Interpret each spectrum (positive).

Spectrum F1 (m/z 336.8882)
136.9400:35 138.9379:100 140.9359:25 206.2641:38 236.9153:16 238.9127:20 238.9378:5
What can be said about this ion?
Likely inorganic or metal-containing ion. Estimated probability 0.80. tR 6.6 min.

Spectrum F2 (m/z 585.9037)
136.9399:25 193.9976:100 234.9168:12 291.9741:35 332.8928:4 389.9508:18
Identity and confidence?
Likely inorganic or metal-containing ion. Estimated probability 0.80. tR 6.6 min.

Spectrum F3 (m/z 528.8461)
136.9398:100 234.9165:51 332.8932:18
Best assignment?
Likely inorganic or metal-containing ion. Estimated probability 0.80. tR 6.7 min.

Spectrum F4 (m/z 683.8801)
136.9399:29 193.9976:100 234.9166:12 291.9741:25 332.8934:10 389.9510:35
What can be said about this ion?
Likely inorganic or metal-containing ion. Estimated probability 0.80. tR 6.7 min.

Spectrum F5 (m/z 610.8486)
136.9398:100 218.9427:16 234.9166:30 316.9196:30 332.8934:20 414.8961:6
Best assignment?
Likely inorganic or metal-containing ion. Estimated probability 0.80. tR 6.7 min.

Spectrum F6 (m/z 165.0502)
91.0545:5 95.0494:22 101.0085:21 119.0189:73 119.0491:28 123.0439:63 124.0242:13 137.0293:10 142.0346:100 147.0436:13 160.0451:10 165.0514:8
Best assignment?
Probably not a sample metabolite as such: magnesium adduct ion, MgC6H9N2O2+. Estimated probability 0.69. tR 6.8 min.

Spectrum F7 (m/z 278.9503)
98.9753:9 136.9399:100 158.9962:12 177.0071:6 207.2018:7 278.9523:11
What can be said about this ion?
Likely inorganic or metal-containing ion. Estimated probability 0.80. tR 6.8 min.

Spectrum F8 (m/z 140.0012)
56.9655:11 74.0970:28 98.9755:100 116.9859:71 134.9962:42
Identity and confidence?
Likely inorganic or metal-containing ion. Estimated probability 0.80. tR 6.9 min.

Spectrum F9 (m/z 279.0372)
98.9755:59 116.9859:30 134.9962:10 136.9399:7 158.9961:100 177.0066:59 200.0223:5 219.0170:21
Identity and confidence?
Likely metal adduct ion. Estimated probability 0.91. tR 6.9 min.

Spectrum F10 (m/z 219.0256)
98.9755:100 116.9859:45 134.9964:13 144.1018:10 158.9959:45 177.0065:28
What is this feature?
Probably not a sample metabolite as such: calcium adduct ion, CaC3H12N2O5Na+. Estimated probability 0.57. tR 6.9 min.

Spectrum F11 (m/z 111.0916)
70.0403:6 70.0656:15 [C4H8N+ loss of C2H3N] 111.0917:100 [precursor]
Which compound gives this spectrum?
Ion formula probably C6H11N2+. This scan alone may not settle the call. Estimated probability 0.79. tR 7.0 min.

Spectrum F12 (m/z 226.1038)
107.0107:4 [C4H4NaO2+] 167.0312:100 [C6H8NaO4+ loss of C3H9N] 226.1053:6 [precursor]
Best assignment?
Ion formula probably C9H17NNaO4+. Estimated probability 0.85. tR 7.0 min.

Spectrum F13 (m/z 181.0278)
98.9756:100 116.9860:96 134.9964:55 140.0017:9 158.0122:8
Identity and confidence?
Probably not a sample metabolite as such: calcium adduct ion, CaC6H9N2O2+. Estimated probability 0.89. tR 7.1 min.

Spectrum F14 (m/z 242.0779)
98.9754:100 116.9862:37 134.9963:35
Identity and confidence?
Ion formula probably C9H17KNO4+. Another ion of the same compound would help confirm this. tR 7.1 min.

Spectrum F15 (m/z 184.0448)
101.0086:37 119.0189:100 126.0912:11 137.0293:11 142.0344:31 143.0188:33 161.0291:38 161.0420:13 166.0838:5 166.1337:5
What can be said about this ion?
Probably not a sample metabolite as such: magnesium adduct ion, MgC6H10NO4+. Estimated probability 0.63. tR 7.1 min.

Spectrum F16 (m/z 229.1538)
58.0657:2 [C3H8N+] 60.0815:4 [C3H10N+] 70.0657:12 [C4H8N+] 114.0545:1 [C5H8NO2+] 124.0754:2 [C7H10NO+] 142.0860:18 [C7H12NO2+ loss of C4H9NO] 170.0814:1 [C8H12NO3+ loss of C3H9N] 229.1542:100 [precursor]
What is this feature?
[M]+ of C11H21N2O3; a weak lead is Tmap, CC(C(=O)N1CCCC1C(=O)[O-])[N+](C)(C)C or something close to it. Likely class: Carboxylic acids and derivatives. Estimated probability 0.51. tR 7.2 min.
Candidates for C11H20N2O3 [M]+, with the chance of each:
- 0.41 Tmap, CC(C(=O)N1CCCC1C(=O)[O-])[N+](C)(C)C
- 0.59 not listed

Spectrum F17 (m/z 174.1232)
57.0454:8 [C2H5N2+] 71.0610:18 [C3H7N2+] 72.0815:2 [C4H10N+] 86.0605:3 [C4H8NO+ loss of C3H8N2O] 86.0966:2 [C5H12N+ loss of C2H4N2O2] 87.0443:24 [C4H7O2+ loss of C3H9N3] 88.0871:3 [C3H10N3+ loss of C4H6O2] 104.0706:11 [C4H10NO2+ loss of C3H6N2] 114.0921:2 [C6H12NO+ loss of CH4N2O] 130.0387:3 132.0806:2 174.1240:100 [precursor]
Annotation?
Likely formula C7H15N3O2 ([M+H]+, ion C7H16N3O2+). Estimated probability 0.89. tR 7.2 min.
Candidates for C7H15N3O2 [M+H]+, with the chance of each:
- 0.13 4-[[amino(dimethylamino)methylidene]amino]butanoic acid, CN(C)C(N)=NCCCC(=O)O
- 0.87 not listed

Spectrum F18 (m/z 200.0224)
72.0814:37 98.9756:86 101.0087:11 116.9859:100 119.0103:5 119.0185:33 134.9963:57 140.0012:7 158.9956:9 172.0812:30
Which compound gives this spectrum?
Likely inorganic or metal-containing ion. Estimated probability 0.80. tR 7.2 min.

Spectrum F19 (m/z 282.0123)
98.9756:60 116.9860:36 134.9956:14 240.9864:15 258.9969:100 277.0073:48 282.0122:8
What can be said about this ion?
Probably not a sample metabolite as such: calcium adduct ion, CaC6H12NO9+. Estimated probability 0.74. tR 7.2 min.

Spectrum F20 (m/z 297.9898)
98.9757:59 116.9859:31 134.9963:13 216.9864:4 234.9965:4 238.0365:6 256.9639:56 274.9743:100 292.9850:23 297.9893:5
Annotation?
Likely inorganic or metal-containing ion. Estimated probability 0.80. tR 7.2 min.

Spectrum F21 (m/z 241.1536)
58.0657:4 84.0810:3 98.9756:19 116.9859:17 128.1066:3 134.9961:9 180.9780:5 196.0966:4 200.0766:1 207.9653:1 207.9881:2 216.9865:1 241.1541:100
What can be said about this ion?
Ion formula probably C12H21N2O3+. Another ion of the same compound would help confirm this. tR 7.3 min.

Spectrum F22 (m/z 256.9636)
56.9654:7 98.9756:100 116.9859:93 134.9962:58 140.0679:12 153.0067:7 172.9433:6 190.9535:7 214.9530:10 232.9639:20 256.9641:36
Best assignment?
Likely inorganic or metal-containing ion. Estimated probability 0.80. tR 7.3 min.

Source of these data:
Species: Homo sapiens
Mass spectrometer: Q-Exactive HF
Time: before training
Treatment: before mindfulness training (control)
Title: Metabolomic and lipidomic analysis of mindfulness treatment
Tags: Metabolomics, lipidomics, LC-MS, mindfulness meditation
